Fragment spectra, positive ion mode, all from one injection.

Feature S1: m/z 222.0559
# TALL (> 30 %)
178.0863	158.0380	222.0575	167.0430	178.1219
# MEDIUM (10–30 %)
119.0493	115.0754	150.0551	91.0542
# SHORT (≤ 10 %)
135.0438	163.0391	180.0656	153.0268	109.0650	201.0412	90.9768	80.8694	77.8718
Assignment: Composition C9H13NNaO2S+; not identified further. Another ion of the same compound would help confirm this. Elutes at 3.3 min.

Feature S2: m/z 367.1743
# TALL (> 30 %)
367.1735 [precursor]
# MEDIUM (10–30 %)
173.1285 [C8H17N2O2+]	276.1192 [C11H17N4NaO3+•]
# SHORT (≤ 10 %)
86.0965 [C5H12N+]	220.1058 [C9H15N3NaO2+]	254.1104	112.0867 [C5H10N3+]	128.1069 [C7H14NO+]	279.1335 [C15H18N3NaO+•]	349.1614	149.0685 [C6H10N2NaO+]	213.0714	357.2261	87.0556 [C3H7N2O+]	110.0712 [C5H8N3+]	282.1556	270.1216 [C13H17N3NaO2+ (C5H7NO lost)]	129.1021 [C6H13N2O+]	86.0601 [C4H8NO+]	174.1320	204.0867	115.0866 [C5H11N2O+]
Assignment: Ion C18H24N4NaO3+, likely [M+Na]+ of C18H24N4O3; structure open. Elutes at 1.9 min.

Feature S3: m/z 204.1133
# TALL (> 30 %)
204.1134 [precursor]	121.0648 [C8H9O+ (C3H5N3 lost)]	84.0558 [C3H6N3+]
# SHORT (≤ 10 %)
93.0700
Assignment: Ion C11H14N3O+, likely [M+H]+ of C11H13N3O; structure open. Elutes at 0.9 min.

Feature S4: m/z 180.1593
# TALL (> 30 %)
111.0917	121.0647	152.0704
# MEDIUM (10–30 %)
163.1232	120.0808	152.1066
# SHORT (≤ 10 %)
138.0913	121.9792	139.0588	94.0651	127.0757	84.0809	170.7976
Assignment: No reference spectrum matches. No confident formula. Elutes at 0.8 min.

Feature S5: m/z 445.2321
# TALL (> 30 %)
445.2321 [precursor]
# MEDIUM (10–30 %)
389.1695 [C16H31NaO7P+ (C4H8 lost)]	315.0959 [C12H21NaO6P+]
# SHORT (≤ 10 %)
259.0345 [C8H13NaO6P+]	179.0677 [C8H12NaO3+]	343.1643 [C15H29NaO5P+]	371.1596 [C16H29NaO6P+ (C4H10O lost)]	333.1083 [C12H23NaO7P+]	287.1014 [C11H21NaO5P+]	345.1788 [C15H31NaO5P+]	90.9763	427.3549	164.0168	131.0233	125.0200 [C4H6NaO3+]
Assignment: Tentatively dibutyl 2-dibutoxyphosphorylbutanedioate, CCCCOC(=O)CC(C(=O)OCCCC)P(=O)(OCCCC)OCCCC (C20H39O7P, [M+Na]+). Likely class: Organic phosphonic acids and derivatives. Elutes at 5.9 min.
Candidates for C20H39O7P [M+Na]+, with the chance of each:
  dibutyl 2-dibutoxyphosphorylbutanedioate, CCCCOC(=O)CC(C(=O)OCCCC)P(=O)(OCCCC)OCCCC 0.54
  CC(C)COC(=O)CC(C(=O)OCC(C)C)P(=O)(OCC(C)C)OCC(C)C (in silico) 0.06
  something else 0.40

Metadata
Organism: Homo sapiens
Instrument: Q Exactive
Method: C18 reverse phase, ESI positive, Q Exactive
Material: tooth powder
Clinical group: no disease reported
Extract: methanol-water (1:1)
Title: phase2 1000 teeth
Tags: Teeth, Stains
Accession: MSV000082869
